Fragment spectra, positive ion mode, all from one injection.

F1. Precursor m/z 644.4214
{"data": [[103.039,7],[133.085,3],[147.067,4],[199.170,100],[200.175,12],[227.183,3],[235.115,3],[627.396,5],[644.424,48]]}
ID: [M+NH4]+ of C30H58O13, probably CCCCCCCCCC(=O)OCCOCCOCCOCCOCCOCCOCCOCCOCCOCC(=O)O. RT = 5.6 min.
Peak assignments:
- 644.424 = precursor
- 627.396 = C30H59O13+
- 199.170 = C12H23O2+
- 103.039 = C4H7O3+
Candidates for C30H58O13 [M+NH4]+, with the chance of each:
- CCCCCCCCCC(=O)OCCOCCOCCOCCOCCOCCOCCOCCOCCOCC(=O)O (77%)
- none of these (23%)

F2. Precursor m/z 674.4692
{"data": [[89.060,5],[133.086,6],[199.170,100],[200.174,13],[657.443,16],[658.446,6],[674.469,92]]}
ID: Composition C32H68NO13+; not identified further. RT = 5.6 min

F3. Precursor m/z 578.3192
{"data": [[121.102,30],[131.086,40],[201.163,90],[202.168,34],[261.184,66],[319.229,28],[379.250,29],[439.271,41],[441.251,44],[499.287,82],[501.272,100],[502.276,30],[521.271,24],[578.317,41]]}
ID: Ion formula probably C27H48NO12+. A better scan would help confirm this. RT = 5.5 min.
Peak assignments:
- 578.317 = precursor
- 499.287 = C26H43O9+
- 441.251 = C26H35NO5+•
- 379.250 = C25H33NO2+•
- 261.184 = C17H25O2+
- 201.163 = C15H21+
- 131.086 = C10H11+
- 121.102 = C9H13+

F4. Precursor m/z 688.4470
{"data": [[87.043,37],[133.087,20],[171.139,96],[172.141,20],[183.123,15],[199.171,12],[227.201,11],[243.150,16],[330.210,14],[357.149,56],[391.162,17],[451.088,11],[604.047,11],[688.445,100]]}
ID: Ion formula probably C32H66NO14+. RT = 5.5 min

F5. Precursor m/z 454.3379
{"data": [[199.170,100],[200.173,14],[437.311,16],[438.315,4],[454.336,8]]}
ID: [M+NH4]+ of C22H44O8, probably CCCCCCCCCC(=O)OCCOCCOCCOCCOCCOCCO. RT = 5.6 min.
Peak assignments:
- 454.336 = precursor
- 437.311 = C22H45O8+
- 199.170 = C12H23O2+
Candidates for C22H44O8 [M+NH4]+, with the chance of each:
- CCCCCCCCCC(=O)OCCOCCOCCOCCOCCOCCO (77%)
- none of these (23%)

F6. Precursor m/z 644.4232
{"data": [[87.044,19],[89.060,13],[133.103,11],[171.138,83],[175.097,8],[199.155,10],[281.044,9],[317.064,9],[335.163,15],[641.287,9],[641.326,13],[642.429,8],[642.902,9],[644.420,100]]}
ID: Ion formula probably C30H62NO13+. A better scan would help confirm this. RT = 5.5 min.
Peak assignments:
- 644.420 = precursor
- 335.163 = C22H23O3+
- 175.097 = C8H15O4+
- 171.138 = C10H19O2+
- 89.060 = C4H9O2+
- 87.044 = C4H7O2+

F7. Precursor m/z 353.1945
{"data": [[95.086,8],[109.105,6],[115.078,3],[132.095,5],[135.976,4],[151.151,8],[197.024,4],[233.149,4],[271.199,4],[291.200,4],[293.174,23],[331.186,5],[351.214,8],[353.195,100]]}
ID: Ion formula probably C17H30NaO6+. A better scan would help confirm this. RT = 5.5 min

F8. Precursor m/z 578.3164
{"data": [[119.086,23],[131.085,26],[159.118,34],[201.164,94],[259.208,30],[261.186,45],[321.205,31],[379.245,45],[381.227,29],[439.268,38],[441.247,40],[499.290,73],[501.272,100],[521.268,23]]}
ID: Ion formula probably C27H48NO12+. A better scan would help confirm this. RT = 5.5 min

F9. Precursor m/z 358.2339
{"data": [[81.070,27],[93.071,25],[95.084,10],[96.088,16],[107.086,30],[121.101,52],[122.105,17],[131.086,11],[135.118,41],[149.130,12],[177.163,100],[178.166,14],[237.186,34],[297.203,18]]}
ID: Small ions: 121.101 C9H13+, 107.086 C8H11+, 81.070 C6H9+. No formula scored well. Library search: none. RT = 5.7 min

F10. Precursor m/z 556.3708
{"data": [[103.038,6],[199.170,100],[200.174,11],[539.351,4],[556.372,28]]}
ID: [M+NH4]+ of C26H50O11, probably CCCCCCCCCC(=O)OCCOCCOCCOCCOCCOCCOCCOCC(=O)O. RT = 5.7 min.
Peak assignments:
- 556.372 = precursor
- 199.170 = C12H23O2+
- 103.038 = C4H7O3+
Candidates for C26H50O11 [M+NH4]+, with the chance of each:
- CCCCCCCCCC(=O)OCCOCCOCCOCCOCCOCCOCCOCC(=O)O (77%)
- none of these (23%)

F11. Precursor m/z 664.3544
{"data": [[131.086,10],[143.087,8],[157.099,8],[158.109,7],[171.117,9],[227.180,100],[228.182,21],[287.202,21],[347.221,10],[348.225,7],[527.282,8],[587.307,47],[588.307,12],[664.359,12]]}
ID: Ion formula probably C31H54NO14+. This ion alone may not settle the call. RT = 5.7 min.
Peak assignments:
- 664.359 = precursor
- 587.307 = C29H47O12+
- 527.282 = C27H43O10+
- 347.221 = C21H31O4+
- 227.180 = C17H23+
- 171.117 = C13H15+

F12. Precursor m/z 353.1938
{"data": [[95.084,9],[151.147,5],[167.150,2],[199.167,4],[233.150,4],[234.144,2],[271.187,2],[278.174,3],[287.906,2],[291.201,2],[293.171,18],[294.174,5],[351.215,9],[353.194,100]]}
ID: Ion formula probably C17H30NaO6+. RT = 5.5 min

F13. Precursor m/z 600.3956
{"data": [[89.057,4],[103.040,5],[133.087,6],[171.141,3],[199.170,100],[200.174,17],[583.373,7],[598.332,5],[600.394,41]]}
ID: Ion formula probably C28H58NO12+. A better scan would help confirm this. RT = 5.7 min

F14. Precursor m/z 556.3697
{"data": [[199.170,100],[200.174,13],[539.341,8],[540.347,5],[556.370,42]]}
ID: [M+NH4]+ of C26H50O11, probably CCCCCCCCCC(=O)OCCOCCOCCOCCOCCOCCOCCOCC(=O)O. RT = 5.6 min.
Peak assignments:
- 556.370 = precursor
- 539.341 = C26H51O11+
- 199.170 = C12H23O2+
Candidates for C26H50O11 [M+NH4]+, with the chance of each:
- CCCCCCCCCC(=O)OCCOCCOCCOCCOCCOCCOCCOCC(=O)O (78%)
- none of these (22%)

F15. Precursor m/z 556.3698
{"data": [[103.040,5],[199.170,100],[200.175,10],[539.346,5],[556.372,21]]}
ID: [M+NH4]+ of C26H50O11, probably CCCCCCCCCC(=O)OCCOCCOCCOCCOCCOCCOCCOCC(=O)O. RT = 5.6 min.
Peak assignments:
- 556.372 = precursor
- 199.170 = C12H23O2+
Candidates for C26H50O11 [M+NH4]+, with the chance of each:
- CCCCCCCCCC(=O)OCCOCCOCCOCCOCCOCCOCCOCC(=O)O (78%)
- none of these (22%)

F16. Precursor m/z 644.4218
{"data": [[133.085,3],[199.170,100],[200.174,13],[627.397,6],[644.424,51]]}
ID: [M+NH4]+ of C30H58O13, probably CCCCCCCCCC(=O)OCCOCCOCCOCCOCCOCCOCCOCCOCCOCC(=O)O. RT = 5.6 min.
Peak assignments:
- 644.424 = precursor
- 627.397 = C30H59O13+
- 199.170 = C12H23O2+
Candidates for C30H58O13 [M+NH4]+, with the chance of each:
- CCCCCCCCCC(=O)OCCOCCOCCOCCOCCOCCOCCOCCOCCOCC(=O)O (77%)
- none of these (23%)

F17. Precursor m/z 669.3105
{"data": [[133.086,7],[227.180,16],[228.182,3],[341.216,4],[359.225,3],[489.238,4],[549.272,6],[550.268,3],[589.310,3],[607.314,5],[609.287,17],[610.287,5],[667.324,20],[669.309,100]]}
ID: Ion formula probably C31H50NaO14+. A better scan would help confirm this. RT = 5.7 min

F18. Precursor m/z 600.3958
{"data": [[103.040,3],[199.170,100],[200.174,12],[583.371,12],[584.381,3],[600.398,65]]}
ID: Ion formula probably C28H58NO12+. A better scan would help confirm this. RT = 5.6 min

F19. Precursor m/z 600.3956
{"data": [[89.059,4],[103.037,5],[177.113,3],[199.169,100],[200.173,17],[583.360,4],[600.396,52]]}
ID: [M+NH4]+ of C28H54O12, probably CCCCCCCCCC(=O)OCCOCCOCCOCCOCCOCCOCCOCCOCC(=O)O. RT = 5.6 min.
Peak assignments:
- 600.396 = precursor
- 199.169 = C12H23O2+
- 89.059 = C4H9O2+
Candidates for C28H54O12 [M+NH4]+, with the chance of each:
- CCCCCCCCCC(=O)OCCOCCOCCOCCOCCOCCOCCOCCOCC(=O)O (79%)
- none of these (21%)

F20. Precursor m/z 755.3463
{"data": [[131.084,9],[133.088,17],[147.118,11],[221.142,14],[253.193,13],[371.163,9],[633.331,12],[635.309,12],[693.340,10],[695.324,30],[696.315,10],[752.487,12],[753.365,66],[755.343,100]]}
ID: Ion formula probably C35H56NaO16+. This ion alone may not settle the call. RT = 5.7 min

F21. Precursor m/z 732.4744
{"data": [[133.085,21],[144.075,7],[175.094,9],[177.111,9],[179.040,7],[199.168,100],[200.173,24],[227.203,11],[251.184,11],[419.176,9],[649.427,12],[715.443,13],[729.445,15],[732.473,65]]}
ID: Ion formula probably C34H70NO15+. RT = 5.7 min.
Peak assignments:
- 732.473 = precursor
- 715.443 = C34H67O15+
- 419.176 = C15H31O13+
- 251.184 = C12H27O5+
- 199.168 = C12H23O2+

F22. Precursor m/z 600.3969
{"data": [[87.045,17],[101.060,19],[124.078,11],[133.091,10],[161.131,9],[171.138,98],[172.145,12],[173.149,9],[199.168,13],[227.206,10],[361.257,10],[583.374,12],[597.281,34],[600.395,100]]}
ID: [M+NH4]+ of C28H54O12; best candidate, uncertain: CCCCCCCCCC(=O)OCCOCCOCCOCCOCCOCCOCCOCCOCC(=O)O. A better scan would help confirm this. RT = 5.5 min.
Peak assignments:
- 600.395 = precursor
- 361.257 = C19H37O6+
- 199.168 = C12H23O2+
- 171.138 = C10H19O2+
- 161.131 = C12H17+
- 101.060 = C5H9O2+
- 87.045 = C4H7O2+
Candidates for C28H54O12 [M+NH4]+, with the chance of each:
- CCCCCCCCCC(=O)OCCOCCOCCOCCOCCOCCOCCOCCOCC(=O)O (57%)
- none of these (43%)

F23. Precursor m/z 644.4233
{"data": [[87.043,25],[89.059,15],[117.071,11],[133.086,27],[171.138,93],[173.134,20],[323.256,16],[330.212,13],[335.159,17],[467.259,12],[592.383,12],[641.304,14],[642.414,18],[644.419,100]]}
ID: Ion formula probably C30H62NO13+. A better scan would help confirm this. RT = 5.5 min.
Peak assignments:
- 644.419 = precursor
- 323.256 = C20H35O3+
- 171.138 = C10H19O2+
- 89.059 = C4H9O2+
- 87.043 = C4H7O2+

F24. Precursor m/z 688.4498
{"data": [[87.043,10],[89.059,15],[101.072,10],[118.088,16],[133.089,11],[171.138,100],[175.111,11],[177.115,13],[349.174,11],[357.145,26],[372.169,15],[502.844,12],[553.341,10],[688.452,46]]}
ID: Ion formula probably C32H66NO14+. A better scan would help confirm this. RT = 5.5 min.
Peak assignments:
- 688.452 = precursor
- 175.111 = C12H15O+
- 171.138 = C10H19O2+
- 89.059 = C4H9O2+

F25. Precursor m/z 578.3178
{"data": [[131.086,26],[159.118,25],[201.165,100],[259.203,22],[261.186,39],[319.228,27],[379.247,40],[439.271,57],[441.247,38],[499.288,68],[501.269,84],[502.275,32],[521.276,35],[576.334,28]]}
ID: Ion formula probably C27H48NO12+. A better scan would help confirm this. RT = 5.5 min.
Peak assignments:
- 501.269 = C25H41O10+
- 499.288 = C26H43O9+
- 441.247 = C23H37O8+
- 379.247 = C22H35O5+
- 319.228 = C20H31O3+
- 261.186 = C17H25O2+
- 159.118 = C12H15+
- 131.086 = C10H11+

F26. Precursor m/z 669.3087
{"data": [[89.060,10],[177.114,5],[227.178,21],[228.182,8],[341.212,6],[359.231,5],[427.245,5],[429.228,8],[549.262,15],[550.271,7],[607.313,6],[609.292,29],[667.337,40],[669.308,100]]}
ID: Ion formula probably C31H50NaO14+. A better scan would help confirm this. RT = 5.7 min

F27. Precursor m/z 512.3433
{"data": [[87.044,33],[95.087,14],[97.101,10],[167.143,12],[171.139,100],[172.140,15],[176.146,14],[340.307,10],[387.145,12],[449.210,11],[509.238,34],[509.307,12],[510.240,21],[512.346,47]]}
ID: Composition C24H50NO10+; not identified further. A better scan would help confirm this. RT = 5.5 min

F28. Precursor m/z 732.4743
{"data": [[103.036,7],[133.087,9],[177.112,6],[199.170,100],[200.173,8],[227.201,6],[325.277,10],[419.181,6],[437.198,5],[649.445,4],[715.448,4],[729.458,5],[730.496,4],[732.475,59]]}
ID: Composition C34H70NO15+; not identified further. A better scan would help confirm this. RT = 5.7 min

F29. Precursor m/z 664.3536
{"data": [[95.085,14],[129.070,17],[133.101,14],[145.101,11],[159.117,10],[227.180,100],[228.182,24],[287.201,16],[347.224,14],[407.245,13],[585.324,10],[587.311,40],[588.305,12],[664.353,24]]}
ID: Ion formula probably C31H54NO14+. This ion alone may not settle the call. RT = 5.7 min.
Peak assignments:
- 664.353 = precursor
- 585.324 = C30H49O11+
- 347.224 = C24H29NO+•
- 287.201 = C19H27O2+
- 227.180 = C17H23+
- 159.117 = C12H15+
- 145.101 = C11H13+
- 129.070 = C10H9+
- 95.085 = C7H11+

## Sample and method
Organism: Homo sapiens
Instrument: maXis impact HD
Extract: 90% ethanol-water
Method: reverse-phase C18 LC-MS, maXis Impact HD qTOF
Material: stool (fecal swab)
Dataset: American Gut Phase 1 - Metabolomics
